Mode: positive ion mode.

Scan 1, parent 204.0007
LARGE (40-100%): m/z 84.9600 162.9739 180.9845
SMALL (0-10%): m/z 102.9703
Likely inorganic or metal-containing ion. Eluted at 9.6 min.

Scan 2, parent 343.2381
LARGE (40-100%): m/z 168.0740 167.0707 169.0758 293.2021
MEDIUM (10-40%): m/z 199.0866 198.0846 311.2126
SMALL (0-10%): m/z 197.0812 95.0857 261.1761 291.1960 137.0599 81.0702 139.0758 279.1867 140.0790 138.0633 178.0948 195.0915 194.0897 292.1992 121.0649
Mass differences fit CH4O to 311.2126. Eluted at 10.5 min.

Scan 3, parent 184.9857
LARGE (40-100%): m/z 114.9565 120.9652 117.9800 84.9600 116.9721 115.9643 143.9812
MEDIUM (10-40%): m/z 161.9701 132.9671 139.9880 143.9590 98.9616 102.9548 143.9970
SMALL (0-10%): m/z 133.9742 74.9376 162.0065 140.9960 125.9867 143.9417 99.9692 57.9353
Likely inorganic or metal-containing ion. Eluted at 10.5 min.

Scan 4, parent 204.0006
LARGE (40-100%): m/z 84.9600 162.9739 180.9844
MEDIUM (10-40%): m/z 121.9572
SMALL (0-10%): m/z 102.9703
Likely inorganic or metal-containing ion. Eluted at 10.6 min.

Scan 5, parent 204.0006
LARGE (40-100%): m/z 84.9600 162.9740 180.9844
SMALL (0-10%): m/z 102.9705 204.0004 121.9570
Likely inorganic or metal-containing ion. Eluted at 10.2 min.

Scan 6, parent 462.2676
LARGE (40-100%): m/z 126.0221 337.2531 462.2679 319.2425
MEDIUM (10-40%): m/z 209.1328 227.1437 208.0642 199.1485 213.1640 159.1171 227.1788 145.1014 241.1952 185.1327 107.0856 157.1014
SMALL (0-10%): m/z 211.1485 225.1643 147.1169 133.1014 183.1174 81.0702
Ion formula probably C26H40NO4S+. Possibly formed in the source. Eluted at 9.3 min.

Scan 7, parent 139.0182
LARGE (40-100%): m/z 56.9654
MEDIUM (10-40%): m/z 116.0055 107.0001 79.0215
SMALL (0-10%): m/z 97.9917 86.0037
Probably not a sample metabolite as such: calcium adduct ion, CaC4H7N2O+. Eluted at 8.3 min.

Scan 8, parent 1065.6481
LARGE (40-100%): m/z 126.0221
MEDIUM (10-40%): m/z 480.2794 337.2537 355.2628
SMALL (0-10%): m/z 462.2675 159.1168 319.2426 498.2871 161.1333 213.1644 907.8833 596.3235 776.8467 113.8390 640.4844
Unassigned. Eluted at 8.3 min.

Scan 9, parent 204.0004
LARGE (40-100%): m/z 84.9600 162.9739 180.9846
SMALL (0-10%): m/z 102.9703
Likely inorganic or metal-containing ion. Eluted at 8.4 min.

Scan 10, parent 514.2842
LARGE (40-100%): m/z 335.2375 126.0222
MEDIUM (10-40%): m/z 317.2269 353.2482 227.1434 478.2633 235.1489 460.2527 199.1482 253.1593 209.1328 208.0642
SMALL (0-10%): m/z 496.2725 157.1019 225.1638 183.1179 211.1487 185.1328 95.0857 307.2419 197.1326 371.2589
Mass differences fit 2 H2O to 478.2633, 3 H2O to 460.2527. [M+H]+ of C26H43NO7S; best candidate, uncertain: 7-oxo-taurodeoxycholate, CC(CCC(=O)NCCS(=O)(=O)O)C1CCC2C3C(=O)CC4CC(O)CCC4(C)C3CC(O)C12C. Class: Steroids and steroid derivatives. Eluted at 8.5 min.
Structure candidates for C26H43NO7S [M+H]+, most likely first: 7-oxo-taurodeoxycholate, CC(CCC(=O)NCCS(=O)(=O)O)C1CCC2C3C(=O)CC4CC(O)CCC4(C)C3CC(O)C12C, p=54%; not listed, p=46%

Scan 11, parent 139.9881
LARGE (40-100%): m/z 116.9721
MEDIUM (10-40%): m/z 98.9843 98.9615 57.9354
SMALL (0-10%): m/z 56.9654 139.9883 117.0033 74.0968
Likely inorganic or metal-containing ion. Eluted at 10.4 min.

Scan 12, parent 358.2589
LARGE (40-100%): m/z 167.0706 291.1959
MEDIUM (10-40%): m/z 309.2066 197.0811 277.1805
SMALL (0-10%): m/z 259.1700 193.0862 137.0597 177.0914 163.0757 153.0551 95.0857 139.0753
Ion formula probably C19H36NO5+. This ion alone may not settle the call. Eluted at 10.5 min.

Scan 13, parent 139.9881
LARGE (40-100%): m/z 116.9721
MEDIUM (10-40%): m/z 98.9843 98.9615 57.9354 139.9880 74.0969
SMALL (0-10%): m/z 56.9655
Likely inorganic or metal-containing ion. Eluted at 10.7 min.

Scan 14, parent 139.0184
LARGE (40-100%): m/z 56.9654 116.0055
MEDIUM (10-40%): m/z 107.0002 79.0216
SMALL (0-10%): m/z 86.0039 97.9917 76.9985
Probably not a sample metabolite as such: calcium adduct ion, CaC4H7N2O+. This scan alone may not settle the call. Eluted at 8.7 min.

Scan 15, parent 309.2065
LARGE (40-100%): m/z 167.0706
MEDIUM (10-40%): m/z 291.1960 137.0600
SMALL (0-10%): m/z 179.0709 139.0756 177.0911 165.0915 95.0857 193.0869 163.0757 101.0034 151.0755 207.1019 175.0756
Mass differences fit H2O to 291.1960. Ion formula probably C18H29O4+. Eluted at 10.4 min.

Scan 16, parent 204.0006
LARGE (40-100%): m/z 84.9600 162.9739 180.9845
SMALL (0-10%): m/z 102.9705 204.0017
Likely inorganic or metal-containing ion. Eluted at 8.9 min.

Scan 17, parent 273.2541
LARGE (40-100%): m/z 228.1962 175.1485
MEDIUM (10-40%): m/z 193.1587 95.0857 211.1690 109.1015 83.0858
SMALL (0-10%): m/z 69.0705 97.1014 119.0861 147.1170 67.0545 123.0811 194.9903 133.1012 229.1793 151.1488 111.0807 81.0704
Mass differences fit C2H7N to 228.1962. Tentative formulas, best first: C15H33N2O2+ (66% of fragment height). Eluted at 8.8 min.

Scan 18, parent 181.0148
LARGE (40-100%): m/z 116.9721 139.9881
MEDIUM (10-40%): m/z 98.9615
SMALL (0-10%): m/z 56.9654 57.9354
Likely inorganic or metal-containing ion. Eluted at 10.5 min.

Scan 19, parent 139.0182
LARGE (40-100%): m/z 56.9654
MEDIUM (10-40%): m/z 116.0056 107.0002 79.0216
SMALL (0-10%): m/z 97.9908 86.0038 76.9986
Probably not a sample metabolite as such: calcium adduct ion, CaC4H7N2O+. Eluted at 10.2 min.

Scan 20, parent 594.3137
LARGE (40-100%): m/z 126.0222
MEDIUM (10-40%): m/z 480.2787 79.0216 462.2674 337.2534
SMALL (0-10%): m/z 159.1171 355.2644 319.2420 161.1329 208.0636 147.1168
Ion formula probably C27H48NO13+. This spectrum alone may not be enough to confirm it. Some main peaks are unassigned, so the spectrum may be mixed. Eluted at 8.3 min.

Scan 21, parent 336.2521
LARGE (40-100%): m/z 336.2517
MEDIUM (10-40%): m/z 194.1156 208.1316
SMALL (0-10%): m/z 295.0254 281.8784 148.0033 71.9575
Likely formula C18H35NO3 ([M+Na]+, ion C18H35NNaO3+). This scan alone may not settle the call. Eluted at 10.2 min.
Structure candidates for C18H35NO3 [M+Na]+, most likely first: N-palmitoylglycine, CCCCCCCCCCCCCCCC(=O)NCC(=O)O, p=22%; 9-(nonanoylamino)nonanoic Acid, CCCCCCCCC(=O)NCCCCCCCCC(=O)O, p=3%; not listed, p=75%

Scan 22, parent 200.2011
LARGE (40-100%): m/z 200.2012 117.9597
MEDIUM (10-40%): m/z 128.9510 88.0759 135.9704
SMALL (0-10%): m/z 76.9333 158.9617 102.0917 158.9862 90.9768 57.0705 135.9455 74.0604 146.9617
The ion is C12H26NO+. Eluted at 10.8 min.

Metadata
Source: Mus musculus
Instrument: Q Exactive
Preparation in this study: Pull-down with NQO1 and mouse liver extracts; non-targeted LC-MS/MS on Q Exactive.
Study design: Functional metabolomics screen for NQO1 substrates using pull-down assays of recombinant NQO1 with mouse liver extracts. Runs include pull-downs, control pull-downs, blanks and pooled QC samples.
Sample: material: liver extract
Data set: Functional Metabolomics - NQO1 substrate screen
Tags: Functional Metabolomics, NQO1, Non-targeted LC-MS/MS, Pull-down
Repository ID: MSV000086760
